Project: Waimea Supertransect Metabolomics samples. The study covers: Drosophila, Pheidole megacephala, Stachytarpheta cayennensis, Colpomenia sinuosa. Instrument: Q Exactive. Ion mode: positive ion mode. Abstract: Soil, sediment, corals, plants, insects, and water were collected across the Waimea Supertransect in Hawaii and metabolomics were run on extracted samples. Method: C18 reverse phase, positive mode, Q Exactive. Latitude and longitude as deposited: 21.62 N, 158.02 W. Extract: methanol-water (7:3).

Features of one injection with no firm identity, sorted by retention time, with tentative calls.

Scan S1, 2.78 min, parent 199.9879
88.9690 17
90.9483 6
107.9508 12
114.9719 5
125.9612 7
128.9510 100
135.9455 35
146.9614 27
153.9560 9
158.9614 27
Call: Likely inorganic or metal-containing ion. Estimated probability 0.80.

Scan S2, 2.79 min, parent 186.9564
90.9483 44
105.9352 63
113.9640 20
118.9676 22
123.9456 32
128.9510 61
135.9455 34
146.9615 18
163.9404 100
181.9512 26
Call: Likely inorganic or metal-containing ion. Estimated probability 0.80.

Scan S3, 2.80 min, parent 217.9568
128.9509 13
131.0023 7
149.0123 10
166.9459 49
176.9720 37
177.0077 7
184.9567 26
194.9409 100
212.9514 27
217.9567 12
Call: Likely inorganic or metal-containing ion. Estimated probability 0.80.

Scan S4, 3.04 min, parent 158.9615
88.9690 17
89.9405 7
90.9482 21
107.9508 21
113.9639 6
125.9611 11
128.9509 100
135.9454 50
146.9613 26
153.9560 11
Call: Likely inorganic or metal-containing ion. Estimated probability 0.80.

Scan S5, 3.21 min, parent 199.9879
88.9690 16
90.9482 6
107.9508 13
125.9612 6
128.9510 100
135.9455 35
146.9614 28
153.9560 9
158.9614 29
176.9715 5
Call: Likely inorganic or metal-containing ion. Estimated probability 0.80.

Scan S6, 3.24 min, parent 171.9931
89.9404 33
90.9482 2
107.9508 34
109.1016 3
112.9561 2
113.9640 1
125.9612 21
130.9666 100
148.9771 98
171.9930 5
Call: Likely inorganic or metal-containing ion. Estimated probability 0.80.

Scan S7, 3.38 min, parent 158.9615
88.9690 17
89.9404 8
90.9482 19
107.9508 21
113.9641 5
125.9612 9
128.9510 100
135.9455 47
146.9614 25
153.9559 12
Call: Likely inorganic or metal-containing ion. Estimated probability 0.80.

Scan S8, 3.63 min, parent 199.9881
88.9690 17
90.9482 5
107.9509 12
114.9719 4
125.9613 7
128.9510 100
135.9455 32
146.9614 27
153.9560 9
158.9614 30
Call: Likely inorganic or metal-containing ion. Estimated probability 0.80.

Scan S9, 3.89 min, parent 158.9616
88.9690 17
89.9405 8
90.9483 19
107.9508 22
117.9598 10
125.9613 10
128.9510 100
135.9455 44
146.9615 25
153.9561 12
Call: Likely inorganic or metal-containing ion. Estimated probability 0.80.

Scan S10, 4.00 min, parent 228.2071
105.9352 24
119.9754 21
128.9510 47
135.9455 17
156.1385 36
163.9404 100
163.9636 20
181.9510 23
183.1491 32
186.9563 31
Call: Likely inorganic or metal-containing ion. Estimated probability 0.80.

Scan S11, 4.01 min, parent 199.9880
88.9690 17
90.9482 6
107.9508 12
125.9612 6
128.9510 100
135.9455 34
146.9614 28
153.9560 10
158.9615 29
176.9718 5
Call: Likely inorganic or metal-containing ion. Estimated probability 0.80.

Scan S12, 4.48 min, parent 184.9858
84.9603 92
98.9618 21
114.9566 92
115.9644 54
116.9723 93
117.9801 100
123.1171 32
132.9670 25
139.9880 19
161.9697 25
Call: Likely inorganic or metal-containing ion. Estimated probability 0.80.

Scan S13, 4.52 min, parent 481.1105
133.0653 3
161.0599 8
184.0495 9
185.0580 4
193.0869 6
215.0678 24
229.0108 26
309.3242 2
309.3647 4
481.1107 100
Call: [M+Na]+ of C23H22O10; a weak lead is COc1cc(C2Oc3c(OC)cc4ccc(=O)oc4c3OC2COC(C)=O)cc(OC)c1O or something close to it. Estimated probability 0.51.
Annotated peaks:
  133.0653: C9H9O+
  161.0599: C10H9O2+
  184.0495: C10H9NaO2+•
  185.0580: C10H10NaO2+
  193.0869: C11H13O3+
  215.0678: C11H12NaO3+
  229.0108: C10H6NaO5+
  481.1107: C23H22NaO10+ precursor
Ranked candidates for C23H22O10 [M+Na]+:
  COc1cc(C2Oc3c(OC)cc4ccc(=O)oc4c3OC2COC(C)=O)cc(OC)c1O: 38%
  COc1cc(C2Oc3c(c(OC)cc4ccc(=O)oc34)OC2COC(C)=O)cc(OC)c1O (in silico): 4%
  none of these: 58%

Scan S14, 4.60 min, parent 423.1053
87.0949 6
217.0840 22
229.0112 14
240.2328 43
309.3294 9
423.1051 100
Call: Likely formula C21H20O8 ([M+Na]+, ion C21H20NaO8+).

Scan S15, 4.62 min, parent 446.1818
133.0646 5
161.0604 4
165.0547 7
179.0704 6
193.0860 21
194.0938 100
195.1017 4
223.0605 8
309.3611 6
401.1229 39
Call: Ion formula probably C23H28NO8+. Another ion of the same compound would help confirm this. Estimated probability 0.70.
Annotated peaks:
  133.0646: C9H9O+
  165.0547: C9H9O3+
  179.0704: C10H11O3+
  193.0860: C11H13O3+
  194.0938: C11H14O3+•
  223.0605: C11H11O5+
  401.1229: C21H21O8+ loss of C2H7N

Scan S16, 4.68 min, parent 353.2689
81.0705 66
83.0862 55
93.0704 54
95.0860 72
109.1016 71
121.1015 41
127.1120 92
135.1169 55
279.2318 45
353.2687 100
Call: A weak lead: MG 18:2;O, C21H38O5, [M+H-H2O]+. Estimated probability 0.52.
Annotated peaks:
  81.0705: C6H9+
  83.0862: C6H11+
  93.0704: C7H9+
  95.0860: C7H11+
  109.1016: C8H13+
  121.1015: C9H13+
  127.1120: C8H15O+
  135.1169: C10H15+
  279.2318: C18H31O2+ loss of C3H6O2
  353.2687: C21H37O4+ precursor

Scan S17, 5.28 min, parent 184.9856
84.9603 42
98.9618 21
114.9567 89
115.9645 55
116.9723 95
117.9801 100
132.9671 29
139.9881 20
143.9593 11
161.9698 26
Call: Likely inorganic or metal-containing ion. Estimated probability 0.80.

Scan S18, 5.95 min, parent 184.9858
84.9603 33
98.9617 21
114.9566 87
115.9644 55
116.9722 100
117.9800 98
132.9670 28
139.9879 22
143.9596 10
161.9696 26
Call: Likely inorganic or metal-containing ion. Estimated probability 0.80.

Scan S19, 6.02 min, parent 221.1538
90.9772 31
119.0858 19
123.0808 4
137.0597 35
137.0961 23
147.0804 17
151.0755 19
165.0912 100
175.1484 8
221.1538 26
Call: Tentatively 2,6-Di-tert-butyl-1,4-benzoquinone, CC(C)(C)C1=CC(=O)C=C(C(C)(C)C)C1=O (C14H20O2, [M+H]+). Estimated probability 0.63.
Annotated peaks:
  119.0858: C9H11+ loss of C5H10O2
  123.0808: C8H11O+ loss of C6H10O
  137.0597: C8H9O2+ loss of C6H12
  137.0961: C9H13O+ loss of C5H8O
  147.0804: C10H11O+ loss of C4H10O
  151.0755: C9H11O2+ loss of C5H10
  165.0912: C10H13O2+ loss of C4H8
  175.1484: C13H19+ loss of CH2O2
  221.1538: C14H21O2+ precursor
Ranked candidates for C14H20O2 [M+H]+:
  2,6-Di-tert-butyl-1,4-benzoquinone, CC(C)(C)C1=CC(=O)C=C(C(C)(C)C)C1=O: 63%
  CC(C)(C)C1=CC(=O)C(C(C)(C)C)=CC1=O: 7%
  2,2,5,7,8-Pentamethyl-6-chromanol, Cc1c(C)c2c(c(C)c1O)CCC(C)(C)O2: 6%
  2,6-di(butan-2-yl)cyclohexa-2,5-diene-1,4-dione, CCC(C)C1=CC(=O)C=C(C(C)CC)C1=O: 4%
  none of these: 20%

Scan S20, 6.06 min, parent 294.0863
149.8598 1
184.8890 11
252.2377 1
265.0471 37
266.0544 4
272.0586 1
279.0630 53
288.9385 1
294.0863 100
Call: Ranked ion formulas (unconfirmed): C15H21BrN+ (score 0.12, explains 67%).

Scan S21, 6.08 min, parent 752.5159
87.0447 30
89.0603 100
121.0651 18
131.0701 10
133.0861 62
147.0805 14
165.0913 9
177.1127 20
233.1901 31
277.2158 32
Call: Tentatively CC(C)(C)CC(C)(C)c1ccc(OCCOCCOCCOCCOCCOCCOCCOCCOCCOCCOCCOCCO)cc1 (C38H70O13, [M+NH4]+). Class: Benzene and substituted derivatives. Estimated probability 0.59.
Annotated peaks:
  87.0447: C4H7O2+
  89.0603: C4H9O2+
  121.0651: C8H9O+
  131.0701: C6H11O3+
  133.0861: C6H13O3+
  147.0805: C10H11O+
  165.0913: C10H13O2+
  177.1127: C8H17O4+
  233.1901: C16H25O+
Ranked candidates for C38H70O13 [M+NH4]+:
  CC(C)(C)CC(C)(C)c1ccc(OCCOCCOCCOCCOCCOCCOCCOCCOCCOCCOCCOCCO)cc1: 59%
  CCCCCCCCc1ccc(OCCOCCOCCOCCOCCOCCOCCOCCOCCOCCOCCOCCO)cc1: 8%
  none of these: 33%

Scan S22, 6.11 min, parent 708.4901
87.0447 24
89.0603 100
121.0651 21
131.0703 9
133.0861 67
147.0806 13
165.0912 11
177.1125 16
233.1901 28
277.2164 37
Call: Tentatively Octoxynol-11, CC(C)(C)CC(C)(C)c1ccc(OCCOCCOCCOCCOCCOCCOCCOCCOCCOCCOCCO)cc1 (C36H66O12, [M+NH4]+). Estimated probability 0.58.
Annotated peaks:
  87.0447: C4H7O2+
  89.0603: C4H9O2+
  121.0651: C8H9O+
  131.0703: C6H11O3+
  133.0861: C6H13O3+
  147.0806: C10H11O+
  165.0912: C10H13O2+
  177.1125: C8H17O4+
  233.1901: C16H25O+
  277.2164: C18H29O2+
Ranked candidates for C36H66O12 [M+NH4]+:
  Octoxynol-11, CC(C)(C)CC(C)(C)c1ccc(OCCOCCOCCOCCOCCOCCOCCOCCOCCOCCOCCO)cc1: 58%
  CCCCCCCCc1ccc(OCCOCCOCCOCCOCCOCCOCCOCCOCCOCCOCCO)cc1: 8%
  none of these: 34%

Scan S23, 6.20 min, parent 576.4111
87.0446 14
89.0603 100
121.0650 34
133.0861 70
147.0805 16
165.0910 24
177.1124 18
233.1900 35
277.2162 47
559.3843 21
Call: Tentatively Anapoe-X-114, CC(C)(C)CC(C)(C)c1ccc(OCCOCCOCCOCCOCCOCCOCCOCCO)cc1 (C30H54O9, [M+NH4]+). Estimated probability 0.53.
Annotated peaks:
  87.0446: C4H7O2+
  89.0603: C4H9O2+
  121.0650: C8H9O+
  133.0861: C6H13O3+
  147.0805: C10H11O+
  165.0910: C10H13O2+
  177.1124: C8H17O4+
  233.1900: C16H25O+
  277.2162: C18H29O2+
  559.3843: C30H55O9+ loss of NH3
Ranked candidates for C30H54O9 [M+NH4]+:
  Anapoe-X-114, CC(C)(C)CC(C)(C)c1ccc(OCCOCCOCCOCCOCCOCCOCCOCCO)cc1: 53%
  CCCCCCCCc1ccc(OCCOCCOCCOCCOCCOCCOCCOCCO)cc1: 11%
  none of these: 36%

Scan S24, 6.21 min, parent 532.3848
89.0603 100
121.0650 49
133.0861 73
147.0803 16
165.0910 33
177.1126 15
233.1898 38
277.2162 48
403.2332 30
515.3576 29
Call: [M+NH4]+ of C28H50O8, probably CC(C)(C)CC(C)(C)c1ccc(OCCOCCOCCOCCOCCOCCOCCO)cc1. Class: Benzene and substituted derivatives. Estimated probability 0.74.
Annotated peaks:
  121.0650: C8H9O+
  147.0803: C10H11O+
  165.0910: C10H13O2+
  233.1898: C16H25O+
  277.2162: C18H29O2+
  403.2332: C20H35O8+ loss of C8H19N
  515.3576: C28H51O8+ loss of NH3
Ranked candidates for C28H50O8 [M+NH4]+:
  CC(C)(C)CC(C)(C)c1ccc(OCCOCCOCCOCCOCCOCCOCCO)cc1: 74%
  none of these: 26%

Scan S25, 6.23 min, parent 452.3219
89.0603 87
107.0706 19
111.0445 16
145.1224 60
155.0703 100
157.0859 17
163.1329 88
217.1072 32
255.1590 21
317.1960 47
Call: Tentatively Bis[2-(2-butoxyethoxy)ethyl] hexandioate, CCCCOCCOCCOC(=O)CCCCC(=O)OCCOCCOCCCC (C22H42O8, [M+NH4]+). Estimated probability 0.70.
Annotated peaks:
  89.0603: C4H9O2+
  107.0706: C4H11O3+
  111.0445: C6H7O2+
  145.1224: C8H17O2+
  155.0703: C8H11O3+
  157.0859: C8H13O3+
  163.1329: C8H19O3+
  217.1072: C10H17O5+
Ranked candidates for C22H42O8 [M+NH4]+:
  Bis[2-(2-butoxyethoxy)ethyl] hexandioate, CCCCOCCOCCOC(=O)CCCCC(=O)OCCOCCOCCCC: 70%
  none of these: 30%

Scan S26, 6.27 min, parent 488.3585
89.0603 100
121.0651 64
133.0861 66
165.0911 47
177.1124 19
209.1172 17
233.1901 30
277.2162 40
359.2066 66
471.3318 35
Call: [M+NH4]+ of C26H46O7, probably CC(C)(C)CC(C)(C)c1ccc(OCCOCCOCCOCCOCCOCCO)cc1. Class: Benzene and substituted derivatives. Estimated probability 0.78.
Annotated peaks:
  121.0651: C8H9O+
  165.0911: C10H13O2+
  209.1172: C12H17O3+
  233.1901: C16H25O+
  359.2066: C18H31O7+ loss of C8H19N
  471.3318: C26H47O7+ loss of NH3
Ranked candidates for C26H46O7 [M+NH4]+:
  CC(C)(C)CC(C)(C)c1ccc(OCCOCCOCCOCCOCCOCCO)cc1: 78%
  none of these: 22%

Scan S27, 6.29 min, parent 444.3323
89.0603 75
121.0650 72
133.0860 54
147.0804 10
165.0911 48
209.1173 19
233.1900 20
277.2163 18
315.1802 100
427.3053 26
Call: [M+NH4]+ of C24H42O6, probably CC(C)(C)CC(C)(C)c1ccc(OCCOCCOCCOCCOCCO)cc1. Class: Benzene and substituted derivatives. Estimated probability 0.77.
Annotated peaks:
  121.0650: C8H9O+
  147.0804: C10H11O+
  165.0911: C10H13O2+
  209.1173: C12H17O3+
  233.1900: C16H25O+
  315.1802: C16H27O6+ loss of C8H19N
  427.3053: C24H43O6+ loss of NH3
Ranked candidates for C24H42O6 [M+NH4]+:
  CC(C)(C)CC(C)(C)c1ccc(OCCOCCOCCOCCOCCO)cc1: 77%
  none of these: 23%

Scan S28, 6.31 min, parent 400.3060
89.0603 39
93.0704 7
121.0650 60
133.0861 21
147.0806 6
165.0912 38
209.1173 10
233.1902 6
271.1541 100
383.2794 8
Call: [M+NH4]+ of C22H38O5, probably Triton X-45(n=4), CC(C)(C)CC(C)(C)c1ccc(OCCOCCOCCOCCO)cc1. Class: Benzene and substituted derivatives. Estimated probability 0.79.
Annotated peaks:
  93.0704: C7H9+
  121.0650: C8H9O+
  147.0806: C10H11O+
  165.0912: C10H13O2+
  209.1173: C12H17O3+ loss of C10H25NO2
  271.1541: C14H23O5+ loss of C8H19N
  383.2794: C22H39O5+ loss of NH3
Ranked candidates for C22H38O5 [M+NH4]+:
  Triton X-45(n=4), CC(C)(C)CC(C)(C)c1ccc(OCCOCCOCCOCCO)cc1: 79%
  none of these: 21%

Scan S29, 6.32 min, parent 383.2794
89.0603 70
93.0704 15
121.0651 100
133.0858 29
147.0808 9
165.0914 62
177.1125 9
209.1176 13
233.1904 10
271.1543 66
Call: [M+H]+ of C22H38O5, probably Triton X-45(n=4), CC(C)(C)CC(C)(C)c1ccc(OCCOCCOCCOCCO)cc1. Class: Benzene and substituted derivatives. Estimated probability 0.75.
Annotated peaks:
  93.0704: C7H9+
  121.0651: C8H9O+
  147.0808: C10H11O+
  165.0914: C10H13O2+
  209.1176: C12H17O3+ loss of C10H22O2
  233.1904: C16H25O+ loss of C6H14O4
  271.1543: C14H23O5+ loss of C8H16
Ranked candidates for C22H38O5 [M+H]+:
  Triton X-45(n=4), CC(C)(C)CC(C)(C)c1ccc(OCCOCCOCCOCCO)cc1: 75%
  none of these: 25%

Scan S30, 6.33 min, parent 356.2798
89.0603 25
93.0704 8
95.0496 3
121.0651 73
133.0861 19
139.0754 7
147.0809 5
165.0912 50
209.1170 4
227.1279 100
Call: Tentatively CC(C)(C)CC(C)(C)c1ccc(OCCOCCOCCO)cc1 (C20H34O4, [M+NH4]+). Class: Benzene and substituted derivatives. Estimated probability 0.64.
Annotated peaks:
  93.0704: C7H9+
  121.0651: C8H9O+
  139.0754: C8H11O2+
  147.0809: C10H11O+
  165.0912: C10H13O2+ loss of C10H25NO2
  227.1279: C12H19O4+ loss of C8H19N
Ranked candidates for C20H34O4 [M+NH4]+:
  CC(C)(C)CC(C)(C)c1ccc(OCCOCCOCCO)cc1: 64%
  CCCCCC(C)(C)c1ccc(OCCOCCOCCO)cc1: 6%
  none of these: 30%

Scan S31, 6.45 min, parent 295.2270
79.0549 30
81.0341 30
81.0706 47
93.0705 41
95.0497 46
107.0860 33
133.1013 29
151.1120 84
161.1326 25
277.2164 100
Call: A weak lead: FA 18:3;O, C18H30O3, [M+H]+. Estimated probability 0.55.
Annotated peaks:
  79.0549: C6H7+
  81.0341: C5H5O+
  81.0706: C6H9+
  93.0705: C7H9+
  95.0497: C6H7O+
  107.0860: C8H11+ loss of C10H20O3
  133.1013: C10H13+ loss of C8H18O3
  151.1120: C10H15O+ loss of C8H16O2
  161.1326: C12H17+ loss of C6H14O3
  277.2164: C18H29O2+ loss of H2O

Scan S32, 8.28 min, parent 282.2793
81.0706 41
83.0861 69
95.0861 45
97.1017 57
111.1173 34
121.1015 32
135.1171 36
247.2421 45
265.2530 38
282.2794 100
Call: A weak lead: FA 18:1 amide, C18H35NO, [M+H]+. Estimated probability 0.52.
Annotated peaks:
  81.0706: C6H9+
  83.0861: C6H11+ loss of C12H25NO
  95.0861: C7H11+ loss of C11H25NO
  97.1017: C7H13+ loss of C11H23NO
  111.1173: C8H15+ loss of C10H21NO
  121.1015: C9H13+ loss of C9H23NO
  135.1171: C10H15+ loss of C8H21NO
  247.2421: C18H31+ loss of H2O + NH3
  265.2530: C18H33O+ loss of NH3
  282.2794: C18H36NO+ precursor

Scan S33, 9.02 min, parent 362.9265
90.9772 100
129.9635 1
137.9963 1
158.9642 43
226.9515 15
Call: Likely salt cluster ion: C5H5O10Na6+. Estimated probability 0.94.

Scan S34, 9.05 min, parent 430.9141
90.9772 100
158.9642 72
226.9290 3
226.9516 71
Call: Likely salt cluster ion: C6H6O12Na7+. Estimated probability 0.84.
